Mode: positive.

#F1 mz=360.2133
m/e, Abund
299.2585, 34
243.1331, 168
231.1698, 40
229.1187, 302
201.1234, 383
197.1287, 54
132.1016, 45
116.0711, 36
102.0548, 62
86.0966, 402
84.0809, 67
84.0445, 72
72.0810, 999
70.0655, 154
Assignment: Ion C16H30N3O6+, likely [M+H]+ of C16H29N3O6; structure open. Confidence 0.97. Retention 145 s.
Ranked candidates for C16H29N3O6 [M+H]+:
- Val-Glu-Ile, CCC(C)C(NC(=O)C(CCC(=O)O)NC(=O)C(N)C(C)C)C(=O)O 0.07
- Glu-Val-Ile, CCC(C)C(NC(=O)C(NC(=O)C(N)CCC(=O)O)C(C)C)C(=O)O 0.03
- none of these 0.90
Fragment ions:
- 243.1331: C11H19N2O4+
- 231.1698: C11H23N2O3+
- 229.1187: C10H17N2O4+
- 201.1234: C9H17N2O3+
- 197.1287: C10H17N2O2+
- 132.1016: C6H14NO2+
- 102.0548: C4H8NO2+
- 86.0966: C5H12N+
- 84.0809: C5H10N+
- 84.0445: C4H6NO+
- 72.0810: C4H10N+
- 70.0655: C4H8N+

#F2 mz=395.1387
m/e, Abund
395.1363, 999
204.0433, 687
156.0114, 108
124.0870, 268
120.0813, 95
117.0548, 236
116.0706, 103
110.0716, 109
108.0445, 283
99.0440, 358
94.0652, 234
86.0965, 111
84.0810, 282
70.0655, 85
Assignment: Ion C17H23N4O5S+, likely [M+H]+ of C17H22N4O5S; structure open. This scan alone may not settle the call. Confidence 0.89. Retention 147 s.
Fragment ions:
- 395.1363: precursor
- 204.0433: C6H10N3O3S+
- 156.0114: C6H6NO2S+
- 124.0870: C6H10N3+
- 120.0813: C8H10N+
- 117.0548: C5H9O3+
- 116.0706: C5H10NO2+
- 110.0716: C5H8N3+
- 108.0445: C6H6NO+
- 99.0440: C5H7O2+
- 94.0652: C6H8N+
- 86.0965: C5H12N+
- 84.0810: C5H10N+
- 70.0655: C4H8N+

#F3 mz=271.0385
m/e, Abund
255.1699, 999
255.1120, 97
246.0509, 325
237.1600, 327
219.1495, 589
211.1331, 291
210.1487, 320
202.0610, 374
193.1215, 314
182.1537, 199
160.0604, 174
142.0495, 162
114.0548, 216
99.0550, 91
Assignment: Low-mass fragments fit 142.0495 C6H8NO3+, 114.0548 C5H8NO2+, 99.0550 C4H7N2O+. Retention 147 s.

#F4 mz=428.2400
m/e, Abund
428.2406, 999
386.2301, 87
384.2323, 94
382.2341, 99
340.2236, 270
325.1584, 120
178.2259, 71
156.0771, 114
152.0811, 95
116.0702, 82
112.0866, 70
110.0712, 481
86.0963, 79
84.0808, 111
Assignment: Mass differences fit C2H2O to 386.2301, CH2O2 to 382.2341. Low-mass fragments fit 116.0702 C5H10NO2+, 112.0866 C5H10N3+, 110.0712 C5H8N3+, 86.0963 C5H12N+, 84.0808 C5H10N+. Often a marker: 110.0712 (histidine immonium), 86.0963 (leucine or isoleucine immonium), 84.0808 (lysine or pipecolate immonium); isomers are possible. Candidate ion formulas, none certain: C21H30N7O3+ (score 0.17, explains 70%). Retention 148 s.

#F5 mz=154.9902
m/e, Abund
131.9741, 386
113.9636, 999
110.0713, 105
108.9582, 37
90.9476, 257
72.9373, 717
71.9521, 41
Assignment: Likely inorganic or metal-containing ion. Confidence 0.80. Retention 148 s.

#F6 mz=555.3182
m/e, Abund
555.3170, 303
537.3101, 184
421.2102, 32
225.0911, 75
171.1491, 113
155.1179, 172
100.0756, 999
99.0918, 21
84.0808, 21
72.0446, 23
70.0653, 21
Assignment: Best ion formula, uncertain: C30H43N4O6+. This scan alone may not settle the call. Confidence 0.69. Retention 149 s.
Fragment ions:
- 555.3170: precursor
- 225.0911: C15H13O2+
- 171.1491: C9H19N2O+
- 155.1179: C8H15N2O+
- 100.0756: C5H10NO+

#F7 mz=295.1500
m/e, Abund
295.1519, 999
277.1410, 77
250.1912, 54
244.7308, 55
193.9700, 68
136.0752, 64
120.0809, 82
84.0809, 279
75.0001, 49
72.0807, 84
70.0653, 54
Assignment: Candidate ion formulas, none certain: C11H23N2O7+ (score 0.57, explains 56%). Top candidate: [M+H]+ of C11H22N2O7. Under C11H23N2O7+: fragment formulas: 136.0752 C8H10NO+, 120.0809 C8H10N+, 84.0809 C5H10N+, 72.0807 C4H10N+, 70.0653 C4H8N+. Retention 150 s.

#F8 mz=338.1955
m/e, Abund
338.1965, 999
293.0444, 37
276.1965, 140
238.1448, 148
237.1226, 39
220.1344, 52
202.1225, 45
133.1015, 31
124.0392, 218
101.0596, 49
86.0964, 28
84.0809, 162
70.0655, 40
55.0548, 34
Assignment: Best ion formula, uncertain: C18H28NO5+. This scan alone may not settle the call. Confidence 0.69. Retention 150 s.
Ranked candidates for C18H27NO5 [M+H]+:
- Neosarranicine, CC=C(C)C(=O)OC1CCN2CCC(COC(=O)C(=CC)CO)C12 0.14
- 3,6-tigloyloxy-7-hydroxytropane, CC=C(C)C(=O)OC1CC2C(O)C(OC(=O)C(C)=CC)C(C1)N2C 0.06
- none of these 0.80
Fragment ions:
- 338.1965: precursor
- 276.1965: C17H26NO2+
- 238.1448: C13H20NO3+
- 202.1225: C13H16NO+
- 133.1015: C10H13+
- 124.0392: C6H6NO2+
- 101.0596: C5H9O2+
- 86.0964: C5H12N+
- 84.0809: C5H10N+
- 70.0655: C4H8N+
- 55.0548: C4H7+

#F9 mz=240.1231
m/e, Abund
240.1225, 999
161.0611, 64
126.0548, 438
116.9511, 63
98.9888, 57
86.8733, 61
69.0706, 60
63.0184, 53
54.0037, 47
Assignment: Ion C12H18NO4+, likely [M+H]+ of C12H17NO4; structure open. This scan alone may not settle the call. Confidence 0.93. Retention 150 s.
Ranked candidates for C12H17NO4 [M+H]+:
- Cc1c(O)c(=O)ccn1C(CC(C)C)C(=O)O 0.12
- Cc1cc(O)cc(=O)n1C(CC(C)C)C(=O)O 0.09
- CCC(C)C(C(=O)O)n1ccc(=O)c(O)c1C 0.04
- none of these 0.75
Fragment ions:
- 240.1225: precursor
- 126.0548: C6H8NO2+
- 69.0706: C5H9+

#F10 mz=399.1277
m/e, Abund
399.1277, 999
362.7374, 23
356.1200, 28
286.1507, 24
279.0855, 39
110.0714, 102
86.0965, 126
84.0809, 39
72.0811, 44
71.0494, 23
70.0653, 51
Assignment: [M+Na]+ of C17H20N4O6, probably Riboflavin, Cc1cc2nc3c(=O)[nH]c(=O)nc-3n(CC(O)C(O)C(O)CO)c2cc1C. Confidence 0.79. Retention 151 s.
Ranked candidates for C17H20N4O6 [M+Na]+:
- Riboflavin, Cc1cc2nc3c(=O)[nH]c(=O)nc-3n(CC(O)C(O)C(O)CO)c2cc1C 0.79
- none of these 0.21
Fragment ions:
- 399.1277: precursor
- 110.0714: C5H8N3+
- 86.0965: C5H12N+
- 84.0809: C5H10N+
- 72.0811: C4H10N+
- 71.0494: C4H7O+
- 70.0653: C4H8N+

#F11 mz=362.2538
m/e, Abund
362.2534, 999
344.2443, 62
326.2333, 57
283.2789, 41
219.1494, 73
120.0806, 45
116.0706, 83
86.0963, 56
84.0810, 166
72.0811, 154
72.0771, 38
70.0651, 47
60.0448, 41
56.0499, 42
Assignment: Best ion formula, uncertain: C18H36NO6+. This spectrum alone may not be enough to confirm it. Confidence 0.66. Retention 152 s.
Fragment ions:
- 362.2534: precursor
- 344.2443: C18H34NO5+
- 326.2333: C18H32NO4+

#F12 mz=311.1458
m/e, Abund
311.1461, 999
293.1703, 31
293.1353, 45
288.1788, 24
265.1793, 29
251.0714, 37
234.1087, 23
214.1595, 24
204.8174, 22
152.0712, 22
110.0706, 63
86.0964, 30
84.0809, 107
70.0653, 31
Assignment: Mass differences fit H2O to 293.1353. Candidate ion formulas, none certain: C12H19N6O4+ (score 0.54, explains 54%). Top candidate: [M+H]+ of C12H18N6O4. Under C12H19N6O4+: peaks explained: 293.1353 C12H17N6O3+, 152.0712 C8H10NO2+, 110.0706 C5H8N3+, 86.0964 C5H12N+, 84.0809 C5H10N+, 70.0653 C4H8N+. Retention 152 s.

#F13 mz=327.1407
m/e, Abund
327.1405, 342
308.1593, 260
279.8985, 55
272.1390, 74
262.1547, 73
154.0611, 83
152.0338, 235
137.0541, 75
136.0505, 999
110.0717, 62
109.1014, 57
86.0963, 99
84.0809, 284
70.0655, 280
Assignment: Low-mass fragments fit 154.0611 C6H8N3O2+, 109.1014 C8H13+, 86.0963 C5H12N+, 84.0809 C5H10N+, 70.0655 C4H8N+. Often a marker: 84.0809 (lysine or pipecolate immonium), 70.0655 (proline immonium); isomers are possible. Candidate ion formulas, none certain: C12H19N6O5+ (score 0.21, explains 70%). Retention 152 s.

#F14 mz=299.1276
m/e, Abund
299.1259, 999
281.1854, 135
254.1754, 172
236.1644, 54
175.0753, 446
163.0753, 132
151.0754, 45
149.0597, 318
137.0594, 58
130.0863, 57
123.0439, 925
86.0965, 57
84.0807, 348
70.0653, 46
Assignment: Low-mass fragments fit 130.0863 C6H12NO2+, 123.0439 C7H7O2+, 86.0965 C5H12N+, 84.0807 C5H10N+. Often a marker: 84.0807 (lysine or pipecolate immonium); isomers are possible. Retention 153 s.

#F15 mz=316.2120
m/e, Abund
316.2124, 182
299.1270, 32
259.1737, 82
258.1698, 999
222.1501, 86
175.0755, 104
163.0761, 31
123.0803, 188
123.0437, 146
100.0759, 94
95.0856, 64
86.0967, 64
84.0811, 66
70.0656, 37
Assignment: Best ion formula, uncertain: C16H30NO5+. Confidence 0.66. Retention 153 s.
Fragment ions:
- 316.2124: precursor
- 258.1698: C13H24NO4+
- 123.0803: C8H11O+
- 123.0437: C7H7O2+
- 100.0759: C5H10NO+
- 95.0856: C7H11+
- 86.0967: C5H12N+
- 84.0811: C5H10N+

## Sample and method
Organism or sample type: Mus musculus
MS platform: Q Exactive
Sleep: sleep deprivation
Treatment: BBS (control)
Latitude and longitude as deposited: 42.06 N, 87.67 W
Method: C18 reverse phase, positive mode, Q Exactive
Extract: methanol-water (1:1)
Time: pre sleep deprivation
Material: stool
Strain: C57BL/6N
Data set: ONR Primary - Stool
Keywords: sleep, GNPS, ONR, Stool, Metabolomics
Repository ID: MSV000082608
